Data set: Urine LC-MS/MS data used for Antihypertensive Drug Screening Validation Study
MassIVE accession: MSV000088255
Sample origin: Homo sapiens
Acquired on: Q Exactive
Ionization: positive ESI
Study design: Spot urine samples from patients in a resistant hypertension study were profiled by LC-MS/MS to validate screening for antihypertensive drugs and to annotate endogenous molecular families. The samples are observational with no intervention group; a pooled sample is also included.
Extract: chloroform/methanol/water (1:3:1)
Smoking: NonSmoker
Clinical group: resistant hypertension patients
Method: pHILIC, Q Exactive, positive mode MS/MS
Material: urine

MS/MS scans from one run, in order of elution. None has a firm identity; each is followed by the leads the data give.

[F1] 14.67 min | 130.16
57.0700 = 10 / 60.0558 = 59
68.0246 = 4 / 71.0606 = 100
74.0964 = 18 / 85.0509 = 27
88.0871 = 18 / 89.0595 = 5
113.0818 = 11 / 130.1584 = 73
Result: By mass alone: 74.0964 C4H12N+, 57.0700 C4H9+. Formula: undetermined. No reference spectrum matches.

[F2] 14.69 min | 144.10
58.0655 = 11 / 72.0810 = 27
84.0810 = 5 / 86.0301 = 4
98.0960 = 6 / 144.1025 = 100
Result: By mass alone: 98.0960 C6H12N+, 72.0810 C4H10N+. Formula: undetermined. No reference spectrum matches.

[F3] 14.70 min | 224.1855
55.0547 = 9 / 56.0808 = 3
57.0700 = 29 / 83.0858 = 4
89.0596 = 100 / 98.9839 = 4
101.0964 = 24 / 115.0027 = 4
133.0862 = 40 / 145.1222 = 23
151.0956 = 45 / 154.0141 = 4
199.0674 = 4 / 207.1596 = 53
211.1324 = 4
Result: Formula: undetermined. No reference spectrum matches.

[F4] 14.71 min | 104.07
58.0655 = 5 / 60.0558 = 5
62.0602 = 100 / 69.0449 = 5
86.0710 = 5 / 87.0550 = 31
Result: By mass alone: 62.0602 C2H8NO+. Formula: undetermined. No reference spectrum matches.

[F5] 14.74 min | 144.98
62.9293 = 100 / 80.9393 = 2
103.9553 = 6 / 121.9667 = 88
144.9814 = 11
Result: Likely inorganic or metal-containing ion. Confidence 0.80.

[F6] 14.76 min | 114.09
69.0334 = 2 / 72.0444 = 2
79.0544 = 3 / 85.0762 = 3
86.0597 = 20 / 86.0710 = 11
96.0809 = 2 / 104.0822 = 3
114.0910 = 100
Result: By mass alone: 96.0809 C6H10N+, 86.0710 C3H8N3+, 86.0597 C4H8NO+, 85.0762 C4H9N2+, 72.0444 C3H6NO+, 69.0334 C4H5O+. Formula: undetermined. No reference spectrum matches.

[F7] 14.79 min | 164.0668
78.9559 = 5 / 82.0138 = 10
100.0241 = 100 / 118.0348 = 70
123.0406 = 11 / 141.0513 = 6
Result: Reads as magnesium adduct ion (MgC6H10N3O+). Confidence 0.56.

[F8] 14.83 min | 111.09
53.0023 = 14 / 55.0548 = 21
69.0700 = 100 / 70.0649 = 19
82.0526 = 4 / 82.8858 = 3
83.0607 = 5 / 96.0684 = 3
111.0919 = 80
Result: By mass alone: 70.0649 C4H8N+, 69.0700 C5H9+. Commonly read as 70.0649 (proline immonium), though other structures fit. Formula: undetermined. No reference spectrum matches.

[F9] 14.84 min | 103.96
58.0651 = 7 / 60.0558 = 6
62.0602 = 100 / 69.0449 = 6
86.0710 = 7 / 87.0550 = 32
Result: Formula: undetermined. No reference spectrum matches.

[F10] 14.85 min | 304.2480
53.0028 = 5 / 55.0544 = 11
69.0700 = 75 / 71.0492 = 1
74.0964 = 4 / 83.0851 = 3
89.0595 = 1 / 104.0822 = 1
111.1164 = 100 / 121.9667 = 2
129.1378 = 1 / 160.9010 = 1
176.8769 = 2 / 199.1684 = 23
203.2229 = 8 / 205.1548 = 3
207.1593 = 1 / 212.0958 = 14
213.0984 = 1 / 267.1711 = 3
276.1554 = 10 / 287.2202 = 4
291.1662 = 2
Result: By mass alone: 111.1164 C8H15+, 69.0700 C5H9+, 55.0544 C4H7+. Formula: undetermined. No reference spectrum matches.

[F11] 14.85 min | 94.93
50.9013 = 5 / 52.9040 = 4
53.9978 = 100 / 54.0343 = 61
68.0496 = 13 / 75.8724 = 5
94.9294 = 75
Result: Formula: undetermined. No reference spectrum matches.

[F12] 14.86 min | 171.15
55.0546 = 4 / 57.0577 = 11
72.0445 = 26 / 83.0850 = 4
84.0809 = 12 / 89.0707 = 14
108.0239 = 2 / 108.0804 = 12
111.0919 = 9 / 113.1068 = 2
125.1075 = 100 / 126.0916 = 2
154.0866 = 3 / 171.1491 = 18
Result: By mass alone: 125.1075 C7H13N2+, 111.0919 C6H11N2+, 89.0707 C3H9N2O+, 84.0809 C5H10N+, 72.0445 C3H6NO+. Formula: undetermined. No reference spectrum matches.

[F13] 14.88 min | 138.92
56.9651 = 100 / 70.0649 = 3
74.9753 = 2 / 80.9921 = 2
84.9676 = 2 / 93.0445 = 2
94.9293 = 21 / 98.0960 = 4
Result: Likely inorganic or metal-containing ion. Confidence 0.80.

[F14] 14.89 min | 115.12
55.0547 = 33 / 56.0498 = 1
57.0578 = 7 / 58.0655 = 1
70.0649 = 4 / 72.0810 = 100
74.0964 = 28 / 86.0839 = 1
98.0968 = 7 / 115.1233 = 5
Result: Formula: undetermined. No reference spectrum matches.

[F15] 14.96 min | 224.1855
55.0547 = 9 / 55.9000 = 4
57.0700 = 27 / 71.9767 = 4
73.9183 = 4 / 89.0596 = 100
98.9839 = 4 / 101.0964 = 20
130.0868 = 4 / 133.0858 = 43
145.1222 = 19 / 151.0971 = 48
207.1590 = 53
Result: Formula: undetermined. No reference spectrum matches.
